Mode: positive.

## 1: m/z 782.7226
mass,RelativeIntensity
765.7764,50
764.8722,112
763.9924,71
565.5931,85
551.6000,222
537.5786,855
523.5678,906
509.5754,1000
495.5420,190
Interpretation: Ion formula C48H96NO6+; adduct and structure open. This scan alone may not settle the call. Eluted at 69.9 min.

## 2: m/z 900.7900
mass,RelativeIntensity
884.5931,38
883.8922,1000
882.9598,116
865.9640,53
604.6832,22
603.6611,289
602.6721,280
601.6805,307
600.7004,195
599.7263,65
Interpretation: Ion formula probably C57H104NO6+. The selected precursor is its M+2 isotope peak. Eluted at 70.1 min.

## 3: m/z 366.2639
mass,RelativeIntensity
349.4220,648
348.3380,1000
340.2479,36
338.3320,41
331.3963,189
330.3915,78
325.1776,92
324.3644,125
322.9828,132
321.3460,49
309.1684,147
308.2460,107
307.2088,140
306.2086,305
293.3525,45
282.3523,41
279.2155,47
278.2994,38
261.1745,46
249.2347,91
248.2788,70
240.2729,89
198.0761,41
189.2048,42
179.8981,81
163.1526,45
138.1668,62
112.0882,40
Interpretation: Ion formula probably C21H36NO4+. Some main peaks are unassigned, so the spectrum may be mixed. Eluted at 70.2 min.

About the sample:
Organism: Mus musculus; MERS coronavirus
Mass spectrometer: LTQ Orbitrap Velos
Study design: Lipidomics of lungs from hDPP4 transgenic mice infected with mouse-adapted icMERS-CoV at two doses, compared with mock-infected controls, sampled on days 2, 4 and 7. The study is part of a multi-omics compendium of host responses to viral infection.
This injection: material: lung; treatment: icMERS-CoV MA1 infection, 5x10^4 pfu; time: day 7; method: lipidomics LC-MS/MS positive mode, LTQ Orbitrap Velos, HSS T3; strain: C57BL/6J-hDPP4; dose: 5x10^4 pfu
Project: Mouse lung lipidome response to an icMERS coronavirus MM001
